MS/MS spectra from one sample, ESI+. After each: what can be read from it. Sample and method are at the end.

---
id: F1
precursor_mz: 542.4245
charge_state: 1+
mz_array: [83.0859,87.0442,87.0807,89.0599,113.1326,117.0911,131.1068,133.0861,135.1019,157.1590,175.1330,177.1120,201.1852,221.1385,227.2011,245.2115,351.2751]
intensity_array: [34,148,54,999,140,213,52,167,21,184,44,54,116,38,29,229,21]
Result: [M+NH4]+ of C27H56O9; a weak lead is CCCCCCCCOCCOCCOCCOCCOCCOCCOCCOCCOC(C)C or something close to it. Class: Organooxygen compounds. Confidence 0.50. Retention time: 5.9 min.
Structure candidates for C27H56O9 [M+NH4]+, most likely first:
CCCCCCCCOCCOCCOCCOCCOCCOCCOCCOCCOC(C)C, p=0.26
something else, p=0.74
Peaks:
87.0442: C4H7O2+
87.0807: C5H11O+
89.0599: C4H9O2+
113.1326: C8H17+
117.0911: C6H13O2+
131.1068: C7H15O2+
133.0861: C6H13O3+
157.1590: C10H21O+
175.1330: C9H19O3+
177.1120: C8H17O4+
201.1852: C12H25O2+
245.2115: C14H29O3+

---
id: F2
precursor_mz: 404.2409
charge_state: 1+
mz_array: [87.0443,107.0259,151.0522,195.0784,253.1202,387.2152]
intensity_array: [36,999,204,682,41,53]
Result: Tentative formulas, best first: C16H39NO8P+ (score 0.09, explains 94%). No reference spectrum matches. Retention time: 3.8 min.

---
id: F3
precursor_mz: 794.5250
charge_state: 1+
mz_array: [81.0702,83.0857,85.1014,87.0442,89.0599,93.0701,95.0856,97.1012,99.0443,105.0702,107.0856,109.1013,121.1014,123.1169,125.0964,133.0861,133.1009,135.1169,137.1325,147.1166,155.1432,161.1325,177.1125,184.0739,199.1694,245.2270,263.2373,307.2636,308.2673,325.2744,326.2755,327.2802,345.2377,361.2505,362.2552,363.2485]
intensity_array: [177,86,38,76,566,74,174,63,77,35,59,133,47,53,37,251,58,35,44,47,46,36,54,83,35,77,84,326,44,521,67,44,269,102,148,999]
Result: Low-mass fragments fit 133.1009 C10H13+, 133.0861 C6H13O3+, 123.1169 C9H15+, 109.1013 C8H13+, 107.0856 C8H11+, 99.0443 C5H7O2+, 97.1012 C7H13+, 95.0856 C7H11+, 93.0701 C7H9+, 89.0599 C4H9O2+, 87.0442 C4H7O2+, 83.0857 C6H11+, 81.0702 C6H9+. Possible markers: 133.0861 (polyethylene glycol unit), 89.0599 (polyethylene glycol unit). Formula: undetermined. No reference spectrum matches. Retention time: 6.5 min.

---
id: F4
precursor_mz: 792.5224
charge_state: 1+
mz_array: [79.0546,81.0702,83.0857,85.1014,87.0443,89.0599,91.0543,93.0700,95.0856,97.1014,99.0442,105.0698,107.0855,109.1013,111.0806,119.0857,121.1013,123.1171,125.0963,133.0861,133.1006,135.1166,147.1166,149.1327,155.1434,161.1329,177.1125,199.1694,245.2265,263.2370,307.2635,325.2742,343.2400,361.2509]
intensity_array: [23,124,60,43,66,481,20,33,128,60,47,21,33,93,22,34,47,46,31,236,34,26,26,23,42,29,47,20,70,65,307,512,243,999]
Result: Low-mass fragments fit 133.0861 C6H13O3+, 109.1013 C8H13+, 97.1014 C7H13+, 95.0856 C7H11+, 89.0599 C4H9O2+, 87.0443 C4H7O2+, 83.0857 C6H11+, 81.0702 C6H9+. Possible markers: 133.0861 (polyethylene glycol unit), 89.0599 (polyethylene glycol unit). Formula: undetermined. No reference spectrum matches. Retention time: 6.5 min.

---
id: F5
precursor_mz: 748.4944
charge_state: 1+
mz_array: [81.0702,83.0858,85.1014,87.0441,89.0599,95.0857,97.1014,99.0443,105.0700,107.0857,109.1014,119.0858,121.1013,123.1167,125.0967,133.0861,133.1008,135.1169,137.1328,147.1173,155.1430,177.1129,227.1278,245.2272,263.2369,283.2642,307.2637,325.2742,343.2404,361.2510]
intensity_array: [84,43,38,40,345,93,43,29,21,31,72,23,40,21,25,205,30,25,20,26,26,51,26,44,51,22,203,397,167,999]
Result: Low-mass fragments fit 133.0861 C6H13O3+, 109.1014 C8H13+, 95.0857 C7H11+, 89.0599 C4H9O2+, 81.0702 C6H9+. Possible markers: 133.0861 (polyethylene glycol unit), 89.0599 (polyethylene glycol unit). Formula: undetermined. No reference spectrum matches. Retention time: 6.5 min.

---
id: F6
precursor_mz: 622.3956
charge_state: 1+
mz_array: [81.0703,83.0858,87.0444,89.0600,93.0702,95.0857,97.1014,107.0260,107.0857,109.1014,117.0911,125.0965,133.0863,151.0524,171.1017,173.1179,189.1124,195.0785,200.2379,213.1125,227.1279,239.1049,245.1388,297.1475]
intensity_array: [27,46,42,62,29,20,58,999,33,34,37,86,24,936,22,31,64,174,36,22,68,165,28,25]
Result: Low-mass fragments fit 125.0965 C8H13O+, 97.1014 C7H13+, 89.0600 C4H9O2+. Formula: undetermined. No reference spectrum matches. Retention time: 4.9 min.

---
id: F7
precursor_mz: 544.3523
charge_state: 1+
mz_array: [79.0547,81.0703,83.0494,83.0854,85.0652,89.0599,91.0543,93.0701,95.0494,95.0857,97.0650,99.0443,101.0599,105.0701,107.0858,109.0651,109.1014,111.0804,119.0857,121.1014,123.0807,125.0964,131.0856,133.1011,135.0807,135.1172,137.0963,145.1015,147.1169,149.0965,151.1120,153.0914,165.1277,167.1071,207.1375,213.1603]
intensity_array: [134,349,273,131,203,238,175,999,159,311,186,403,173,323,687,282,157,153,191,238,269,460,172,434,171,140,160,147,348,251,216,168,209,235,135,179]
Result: Ion formula probably C25H54NO9S+. Another ion of the same compound would help confirm this. Confidence 0.77. Retention time: 5.4 min.
Peaks:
79.0547: C6H7+
81.0703: C6H9+
83.0494: C5H7O+
83.0854: C6H11+
85.0652: C5H9O+
89.0599: C4H9O2+
91.0543: C7H7+
93.0701: C7H9+
95.0494: C6H7O+
95.0857: C7H11+
97.0650: C6H9O+
99.0443: C5H7O2+
101.0599: C5H9O2+
105.0701: C8H9+
107.0858: C8H11+
109.0651: C7H9O+
109.1014: C8H13+
111.0804: C7H11O+
119.0857: C9H11+
121.1014: C9H13+
123.0807: C8H11O+
125.0964: C8H13O+
131.0856: C10H11+
133.1011: C10H13+
135.0807: C9H11O+
135.1172: C10H15+
137.0963: C9H13O+
145.1015: C11H13+
147.1169: C11H15+
149.0965: C10H13O+
151.1120: C10H15O+
153.0914: C9H13O2+
165.1277: C11H17O+
167.1071: C10H15O2+
207.1375: C13H19O2+

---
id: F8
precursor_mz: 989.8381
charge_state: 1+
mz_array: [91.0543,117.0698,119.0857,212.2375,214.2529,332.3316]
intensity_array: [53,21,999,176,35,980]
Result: Low-mass fragments fit 119.0857 C9H11+, 91.0543 C7H7+. Formula: undetermined. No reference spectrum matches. Retention time: 6.1 min.

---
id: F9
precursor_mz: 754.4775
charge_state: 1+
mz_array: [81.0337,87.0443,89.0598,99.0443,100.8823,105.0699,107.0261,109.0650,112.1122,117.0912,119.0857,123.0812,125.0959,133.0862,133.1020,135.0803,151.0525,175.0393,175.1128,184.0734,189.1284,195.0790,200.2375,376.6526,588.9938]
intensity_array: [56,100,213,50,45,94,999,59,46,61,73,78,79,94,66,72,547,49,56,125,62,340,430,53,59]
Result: Low-mass fragments fit 135.0803 C9H11O+, 133.0862 C6H13O3+, 125.0959 C8H13O+, 119.0857 C9H11+, 117.0912 C6H13O2+, 109.0650 C7H9O+, 105.0699 C8H9+, 99.0443 C5H7O2+, 89.0598 C4H9O2+, 87.0443 C4H7O2+, 81.0337 C5H5O+. Possible markers: 89.0598 (polyethylene glycol unit). Formula: undetermined. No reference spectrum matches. Retention time: 4.9 min.

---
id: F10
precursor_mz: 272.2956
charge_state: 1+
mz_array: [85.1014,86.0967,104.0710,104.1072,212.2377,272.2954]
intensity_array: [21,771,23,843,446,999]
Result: Ion C17H38NO+, likely [M]+ of C17H38NO; structure open. Confidence 0.88. Retention time: 4.9 min.
Structure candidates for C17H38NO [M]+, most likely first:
dodecyl-(2-hydroxypropyl)-dimethylazanium, CCCCCCCCCCCC[N+](C)(C)CC(C)O, p=0.45
something else, p=0.55
Peaks:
86.0967: C5H12N+
104.1072: C5H14NO+
212.2377: C14H30N+
272.2954: precursor

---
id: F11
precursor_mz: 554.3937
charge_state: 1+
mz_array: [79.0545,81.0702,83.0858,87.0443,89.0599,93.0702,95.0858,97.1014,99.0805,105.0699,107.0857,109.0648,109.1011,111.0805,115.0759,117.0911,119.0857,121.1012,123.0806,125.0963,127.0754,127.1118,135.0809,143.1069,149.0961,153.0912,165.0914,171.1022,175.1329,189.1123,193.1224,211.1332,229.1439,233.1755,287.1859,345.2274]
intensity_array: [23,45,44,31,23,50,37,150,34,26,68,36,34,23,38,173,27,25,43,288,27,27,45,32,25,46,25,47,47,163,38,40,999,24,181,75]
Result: Low-mass fragments fit 125.0963 C8H13O+, 117.0911 C6H13O2+, 107.0857 C8H11+, 97.1014 C7H13+. Formula: undetermined. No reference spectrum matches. Retention time: 5.2 min.

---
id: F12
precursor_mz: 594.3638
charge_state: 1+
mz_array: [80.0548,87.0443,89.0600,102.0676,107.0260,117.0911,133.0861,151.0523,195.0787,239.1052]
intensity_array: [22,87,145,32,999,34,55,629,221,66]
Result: Low-mass fragments fit 133.0861 C6H13O3+, 89.0600 C4H9O2+, 87.0443 C4H7O2+. Formula: undetermined. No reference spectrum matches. Retention time: 4.3 min.

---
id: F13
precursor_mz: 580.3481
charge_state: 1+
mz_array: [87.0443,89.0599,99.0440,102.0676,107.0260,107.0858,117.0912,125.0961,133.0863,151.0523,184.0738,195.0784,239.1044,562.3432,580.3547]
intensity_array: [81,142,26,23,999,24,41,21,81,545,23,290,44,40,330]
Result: Low-mass fragments fit 133.0863 C6H13O3+, 89.0599 C4H9O2+, 87.0443 C4H7O2+. Formula: undetermined. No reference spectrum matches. Retention time: 4.0 min.

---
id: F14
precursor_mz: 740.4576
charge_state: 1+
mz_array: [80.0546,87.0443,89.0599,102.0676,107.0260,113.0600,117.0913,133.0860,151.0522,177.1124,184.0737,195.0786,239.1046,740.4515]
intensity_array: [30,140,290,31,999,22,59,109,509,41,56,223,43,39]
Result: Low-mass fragments fit 133.0860 C6H13O3+, 117.0913 C6H13O2+, 89.0599 C4H9O2+, 87.0443 C4H7O2+. Possible markers: 89.0599 (polyethylene glycol unit). Formula: undetermined. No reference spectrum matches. Retention time: 4.6 min.

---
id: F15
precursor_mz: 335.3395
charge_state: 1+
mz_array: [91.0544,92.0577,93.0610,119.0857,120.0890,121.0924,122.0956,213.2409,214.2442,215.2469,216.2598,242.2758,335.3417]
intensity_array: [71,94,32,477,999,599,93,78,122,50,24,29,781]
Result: Low-mass fragments fit 119.0857 C9H11+, 91.0544 C7H7+. Formula: undetermined. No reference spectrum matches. Retention time: 6.1 min.

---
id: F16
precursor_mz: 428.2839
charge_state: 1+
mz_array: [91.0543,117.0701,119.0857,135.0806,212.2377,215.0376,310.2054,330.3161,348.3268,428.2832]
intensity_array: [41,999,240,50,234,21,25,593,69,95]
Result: Tentative formulas, best first: C23H42NO4S+ (score 0.83, explains 92%). The first would be C23H41NO4S as [M+H]+. Assuming C23H42NO4S+: main product ions: 348.3268 C23H42NO+, 330.3161 C23H40N+, 212.2377 C14H30N+, 135.0806 C9H11O+, 119.0857 C9H11+, 117.0701 C9H9+, 91.0543 C7H7+. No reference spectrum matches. Retention time: 5.2 min.

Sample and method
Species named by the depositors: Homo sapiens
Instrument: Q Exactive
Material: surface swab
Setting: house
Extract: ethanol
Title: Homechem LCMS data
Keywords: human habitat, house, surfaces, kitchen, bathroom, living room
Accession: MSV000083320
